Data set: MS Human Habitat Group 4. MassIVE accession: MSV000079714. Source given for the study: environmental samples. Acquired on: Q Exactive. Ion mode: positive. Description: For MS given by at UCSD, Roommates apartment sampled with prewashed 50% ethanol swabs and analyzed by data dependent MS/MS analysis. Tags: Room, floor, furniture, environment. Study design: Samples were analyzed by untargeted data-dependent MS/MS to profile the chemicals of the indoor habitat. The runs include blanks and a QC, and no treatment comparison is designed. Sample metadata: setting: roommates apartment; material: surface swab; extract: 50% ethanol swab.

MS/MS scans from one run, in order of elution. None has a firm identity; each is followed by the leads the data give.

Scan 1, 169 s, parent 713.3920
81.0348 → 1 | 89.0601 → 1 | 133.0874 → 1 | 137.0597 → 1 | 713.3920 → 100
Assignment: C31H62NaO16+; most likely C31H62O16 as [M+Na]+. No structure assigned. This ion alone may not settle the call.
Fragment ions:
  m/z 713.3920 C31H62NaO16+ (precursor)
  m/z 137.0597 C8H9O2+
  m/z 89.0601 C4H9O2+

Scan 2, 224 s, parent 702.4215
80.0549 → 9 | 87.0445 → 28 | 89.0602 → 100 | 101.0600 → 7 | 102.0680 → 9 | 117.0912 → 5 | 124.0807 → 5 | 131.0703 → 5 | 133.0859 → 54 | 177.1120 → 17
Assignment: Small ions: 101.0600 C5H9O2+, 89.0602 C4H9O2+, 87.0445 C4H7O2+. Formula candidates: C39H60NO10+ (score 0.40, explains 82%). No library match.

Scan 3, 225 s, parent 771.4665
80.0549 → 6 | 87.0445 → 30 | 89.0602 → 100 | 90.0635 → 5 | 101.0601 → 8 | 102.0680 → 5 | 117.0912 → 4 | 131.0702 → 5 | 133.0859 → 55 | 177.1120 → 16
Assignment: Small ions: 101.0601 C5H9O2+, 89.0602 C4H9O2+, 87.0445 C4H7O2+. Formula: undetermined. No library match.

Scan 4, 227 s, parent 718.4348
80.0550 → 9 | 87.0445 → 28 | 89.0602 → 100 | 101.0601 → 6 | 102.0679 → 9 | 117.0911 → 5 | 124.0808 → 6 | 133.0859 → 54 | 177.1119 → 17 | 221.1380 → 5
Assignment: Tentative composition C36H64NO13+.
Fragment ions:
  m/z 221.1380 C10H21O5+
  m/z 117.0911 C6H13O2+
  m/z 101.0601 C5H9O2+
  m/z 89.0602 C4H9O2+
  m/z 87.0445 C4H7O2+

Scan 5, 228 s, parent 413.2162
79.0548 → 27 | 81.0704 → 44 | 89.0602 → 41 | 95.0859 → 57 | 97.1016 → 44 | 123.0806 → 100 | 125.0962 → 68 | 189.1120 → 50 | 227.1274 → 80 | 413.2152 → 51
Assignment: Formula candidates: C21H33O8+ (score 0.79, explains 92%). The first would be C21H32O8 as [M+H]+. If C21H33O8+: main product ions: 227.1274 C12H19O4+, 189.1120 C9H17O4+, 125.0962 C8H13O+, 123.0806 C8H11O+, 97.1016 C7H13+, 95.0859 C7H11+, 89.0602 C4H9O2+, 81.0704 C6H9+, 79.0548 C6H7+. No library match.

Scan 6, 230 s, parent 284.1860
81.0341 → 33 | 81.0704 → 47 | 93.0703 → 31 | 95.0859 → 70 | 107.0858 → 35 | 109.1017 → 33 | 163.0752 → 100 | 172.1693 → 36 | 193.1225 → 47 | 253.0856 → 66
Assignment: Composition C15H26NO4+; not identified further.
Fragment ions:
  m/z 193.1225 C12H17O2+
  m/z 172.1693 C10H22NO+
  m/z 109.1017 C8H13+
  m/z 107.0858 C8H11+
  m/z 95.0859 C7H11+
  m/z 93.0703 C7H9+
  m/z 81.0704 C6H9+
  m/z 81.0341 C5H5O+

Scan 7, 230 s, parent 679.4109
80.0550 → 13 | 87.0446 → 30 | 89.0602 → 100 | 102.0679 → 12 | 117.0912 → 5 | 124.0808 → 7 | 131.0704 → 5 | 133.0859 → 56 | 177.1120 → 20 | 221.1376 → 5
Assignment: Likely HO-PEG15-OH, OCCOCCOCCOCCOCCOCCOCCOCCOCCOCCOCCOCCOCCOCCOCCO (C30H62O16, [M+H]+). Class: Organooxygen compounds.
Fragment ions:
  m/z 221.1376 C10H21O5+
  m/z 131.0704 C6H11O3+
  m/z 117.0912 C6H13O2+
  m/z 89.0602 C4H9O2+
  m/z 87.0446 C4H7O2+
Possible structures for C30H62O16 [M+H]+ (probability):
  HO-PEG15-OH, OCCOCCOCCOCCOCCOCCOCCOCCOCCOCCOCCOCCOCCOCCOCCO 83%
  none of these 17%

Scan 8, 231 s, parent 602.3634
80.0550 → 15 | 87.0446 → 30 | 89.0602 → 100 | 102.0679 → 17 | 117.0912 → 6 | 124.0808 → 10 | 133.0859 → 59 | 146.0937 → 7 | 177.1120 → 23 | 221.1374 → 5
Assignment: Small ions: 117.0912 C6H13O2+, 89.0602 C4H9O2+, 87.0446 C4H7O2+. Formula candidates: C29H52N3O10+ (score 0.19, explains 80%). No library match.
